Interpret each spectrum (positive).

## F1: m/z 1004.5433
491.2499 | 1000
735.3727 | 931
1004.5471 | 648 [C51H74N9O12+ (precursor)]
806.4086 | 341
736.3796 | 328
227.1032 | 279
326.1702 | 279
492.2520 | 273
514.3021 | 224
217.1338 | 183 [C13H17N2O+]
570.2907 | 181
245.1275 | 171 [C14H17N2O2+]
471.2228 | 170
839.4670 | 167
571.2997 | 152
807.4160 | 120
316.1670 | 108
270.1809 | 107 [C13H24N3O3+]
367.2373 | 104 [C23H31N2O2+]
265.1509 | 103
486.3079 | 102
737.3663 | 87
515.2993 | 86
840.4622 | 80
327.1729 | 79
296.1614 | 78
741.3948 | 76
641.3253 | 74
473.2366 | 73
493.2507 | 73
740.3854 | 66
487.3162 | 65
638.3100 | 63
472.2312 | 63
542.2966 | 63
199.1426 | 59
Annotation: Best ion formula, uncertain: C51H74N9O12+. RT 286 s.

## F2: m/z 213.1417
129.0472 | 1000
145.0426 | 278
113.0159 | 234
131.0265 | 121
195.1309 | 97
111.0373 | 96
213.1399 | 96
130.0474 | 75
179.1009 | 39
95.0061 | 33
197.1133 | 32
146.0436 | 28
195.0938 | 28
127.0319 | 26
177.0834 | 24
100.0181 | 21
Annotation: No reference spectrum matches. Ranked ion formulas (unconfirmed): C11H21N2S+ (34% of fragment height). RT 262 s.

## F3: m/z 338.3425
338.3419 | 1000 [C22H44NO+ (precursor)]
135.1173 | 798 [C10H15+]
83.0861 | 673 [C6H11+]
149.1323 | 653 [C11H17+ (C11H27NO lost)]
97.1012 | 647 [C7H13+]
114.0914 | 529 [C6H12NO+]
121.1011 | 524 [C9H13+]
100.0760 | 521 [C5H10NO+]
303.3043 | 465 [C22H39+ (H2O + NH3 lost)]
95.0855 | 453 [C7H11+]
321.3154 | 444 [C22H41O+ (NH3 lost)]
107.0865 | 443
128.1067 | 414 [C7H14NO+]
97.0650 | 375 [C6H9O+]
111.0813 | 366 [C7H11O+]
109.1014 | 341 [C8H13+]
125.0954 | 338 [C8H13O+]
142.1231 | 332 [C8H16NO+ (C14H28 lost)]
111.1169 | 330 [C8H15+]
139.1113 | 311 [C9H15O+ (C13H29N lost)]
93.0705 | 276 [C7H9+]
163.1478 | 267 [C12H19+ (C10H25NO lost)]
156.1396 | 259
81.0709 | 223
170.1531 | 209 [C10H20NO+ (C12H24 lost)]
153.1284 | 209
86.0609 | 206 [C4H8NO+]
69.0708 | 185
191.1801 | 170
177.1635 | 168 [C13H21+ (C9H23NO lost)]
123.1162 | 157 [C9H15+]
125.1323 | 145 [C9H17+]
296.3339 | 138
85.1015 | 133 [C6H13+]
240.2339 | 129
167.1422 | 125 [C11H19O+ (C11H25N lost)]
Annotation: C22H44NO+; most likely C22H43NO as [M+H]+. No structure assigned. RT 585 s.

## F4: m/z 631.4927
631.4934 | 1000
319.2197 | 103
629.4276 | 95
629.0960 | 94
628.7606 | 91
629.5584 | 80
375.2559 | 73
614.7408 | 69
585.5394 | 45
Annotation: Best ion formula, uncertain: C37H68NaO6+. RT 663 s.

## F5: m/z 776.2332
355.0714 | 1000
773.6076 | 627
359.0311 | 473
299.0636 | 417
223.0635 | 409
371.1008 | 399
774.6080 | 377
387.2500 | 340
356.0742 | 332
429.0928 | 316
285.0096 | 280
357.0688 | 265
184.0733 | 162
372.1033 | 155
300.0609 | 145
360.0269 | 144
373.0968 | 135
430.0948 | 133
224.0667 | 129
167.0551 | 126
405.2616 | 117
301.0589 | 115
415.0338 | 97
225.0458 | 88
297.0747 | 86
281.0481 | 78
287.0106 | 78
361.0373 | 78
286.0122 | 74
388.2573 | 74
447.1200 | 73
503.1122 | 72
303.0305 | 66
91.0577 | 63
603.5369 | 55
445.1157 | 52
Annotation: Reads as siloxane background ion. RT 633 s.

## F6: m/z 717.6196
369.3530 | 1000 [C27H45+]
370.3564 | 311
161.1335 | 223
147.1161 | 210 [C11H15+]
135.1189 | 162
717.6221 | 144 [C49H81O3+ (precursor)]
175.1486 | 130 [C13H19+]
121.1016 | 117 [C9H13+]
715.5926 | 103
149.1308 | 100
247.2418 | 90 [C18H31+]
259.2452 | 88
371.3565 | 85
229.1978 | 76
203.1806 | 74
137.1333 | 73 [C10H17+]
715.4307 | 70
287.2646 | 66
261.2586 | 62 [C19H33+]
233.2255 | 61 [C17H29+]
273.2565 | 61 [C20H33+]
179.1425 | 59 [C12H19O+]
257.2254 | 55 [C19H29+]
201.1673 | 51
119.0850 | 49 [C9H11+]
293.2137 | 49
367.3471 | 47
Annotation: Tentatively CCCCCc1oc(C=CCCCCCCCCC(=O)OC2CCC3(C)C(=CCC4C3CCC3(C)C(C(C)CCCC(C)C)CCC43)C2)c(C)c1C or a related isomer (C49H80O3, [M+H]+). RT 639 s.
Possible structures for C49H80O3 [M+H]+ (probability): 40% CCCCCc1oc(C=CCCCCCCCCC(=O)OC2CCC3(C)C(=CCC4C3CCC3(C)C(C(C)CCCC(C)C)CCC43)C2)c(C)c1C | 27% CCCC=Cc1oc(CCCCCCCCCCC(=O)OC2CCC3(C)C(=CCC4C3CCC3(C)C(C(C)CCCC(C)C)CCC43)C2)c(C)c1C | 33% something else

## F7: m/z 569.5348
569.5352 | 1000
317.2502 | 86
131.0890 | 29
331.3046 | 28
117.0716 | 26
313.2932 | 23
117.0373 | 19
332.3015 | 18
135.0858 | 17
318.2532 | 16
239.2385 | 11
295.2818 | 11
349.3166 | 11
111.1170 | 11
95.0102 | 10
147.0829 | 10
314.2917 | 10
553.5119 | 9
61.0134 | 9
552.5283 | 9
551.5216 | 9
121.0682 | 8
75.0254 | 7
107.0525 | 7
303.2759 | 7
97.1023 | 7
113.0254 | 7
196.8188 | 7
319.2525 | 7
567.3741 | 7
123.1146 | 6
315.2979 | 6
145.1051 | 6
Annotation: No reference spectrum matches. Formula: undetermined. Precursor loses H2O to 551.5216. Fragments with one fitting formula: 111.1170 C8H15+. RT 536 s.

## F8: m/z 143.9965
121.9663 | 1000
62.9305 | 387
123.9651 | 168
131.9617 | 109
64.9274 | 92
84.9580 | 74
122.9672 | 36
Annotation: Reads as inorganic or metal-containing ion. RT 775 s.

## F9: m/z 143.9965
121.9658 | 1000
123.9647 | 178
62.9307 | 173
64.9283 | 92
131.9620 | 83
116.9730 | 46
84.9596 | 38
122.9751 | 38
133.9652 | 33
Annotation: Reads as inorganic or metal-containing ion. RT 695 s.

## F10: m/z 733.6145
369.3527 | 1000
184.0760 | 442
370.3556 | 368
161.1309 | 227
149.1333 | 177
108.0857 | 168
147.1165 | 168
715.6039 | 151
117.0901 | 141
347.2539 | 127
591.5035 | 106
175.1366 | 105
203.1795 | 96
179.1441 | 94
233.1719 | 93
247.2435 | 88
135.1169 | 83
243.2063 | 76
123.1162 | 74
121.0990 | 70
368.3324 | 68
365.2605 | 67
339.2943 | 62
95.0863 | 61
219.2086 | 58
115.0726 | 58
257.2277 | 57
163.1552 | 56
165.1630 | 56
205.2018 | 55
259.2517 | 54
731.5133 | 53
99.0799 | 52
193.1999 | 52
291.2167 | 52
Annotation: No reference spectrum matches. Formula: undetermined. Precursor loses H2O to 715.6039. Fragments with one fitting formula: 165.1630 C12H21+, 163.1552 C6H19N4O+, 149.1333 C11H17+, 147.1165 C11H15+, 135.1169 C10H15+, 123.1162 C9H15+, 95.0863 C7H11+. RT 599 s.

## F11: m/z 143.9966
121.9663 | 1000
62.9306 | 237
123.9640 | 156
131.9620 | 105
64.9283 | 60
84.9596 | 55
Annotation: Reads as inorganic or metal-containing ion. RT 744 s.

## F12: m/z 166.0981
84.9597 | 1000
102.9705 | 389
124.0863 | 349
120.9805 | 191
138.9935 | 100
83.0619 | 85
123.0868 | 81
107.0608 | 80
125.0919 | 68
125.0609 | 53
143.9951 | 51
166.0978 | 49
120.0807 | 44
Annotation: Best ion formula, uncertain: C8H12N3O+. This spectrum alone may not be enough to confirm it. Some main peaks are unassigned, so the spectrum may be mixed. RT 734 s.

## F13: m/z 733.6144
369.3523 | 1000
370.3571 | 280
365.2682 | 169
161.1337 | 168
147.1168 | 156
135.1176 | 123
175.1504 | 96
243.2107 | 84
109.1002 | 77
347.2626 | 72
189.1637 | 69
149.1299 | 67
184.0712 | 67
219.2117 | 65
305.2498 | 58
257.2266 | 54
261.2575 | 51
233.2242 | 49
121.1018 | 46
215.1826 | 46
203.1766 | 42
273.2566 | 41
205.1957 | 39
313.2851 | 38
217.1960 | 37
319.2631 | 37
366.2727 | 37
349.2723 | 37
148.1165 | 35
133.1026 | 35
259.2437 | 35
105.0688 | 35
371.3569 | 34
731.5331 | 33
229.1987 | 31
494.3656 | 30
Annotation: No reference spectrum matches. Formula: undetermined. Fragments with one fitting formula: 147.1168 C11H15+, 135.1176 C10H15+, 109.1002 C8H13+. RT 634 s.

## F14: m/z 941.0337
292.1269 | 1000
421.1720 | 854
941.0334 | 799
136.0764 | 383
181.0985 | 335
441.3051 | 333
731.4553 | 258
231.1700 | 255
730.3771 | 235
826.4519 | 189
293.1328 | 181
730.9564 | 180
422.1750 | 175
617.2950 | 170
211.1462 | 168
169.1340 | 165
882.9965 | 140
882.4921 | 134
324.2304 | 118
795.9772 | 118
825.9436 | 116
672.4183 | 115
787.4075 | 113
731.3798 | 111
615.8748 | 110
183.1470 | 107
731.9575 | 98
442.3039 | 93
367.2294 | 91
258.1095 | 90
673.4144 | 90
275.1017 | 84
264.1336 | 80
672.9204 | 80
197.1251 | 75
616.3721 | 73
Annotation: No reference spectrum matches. Formula: undetermined. Fragments with one fitting formula: 169.1340 C9H17N2O+, 136.0764 C8H10NO+. Often a marker: 136.0764 (tyrosine immonium); isomers are possible. RT 295 s.

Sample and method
Instrument: maXis
This injection: run type: blank; method: C18 RP-UHPLC, positive, maXis Impact
Title: GFOP - Food - Plate7 cheese
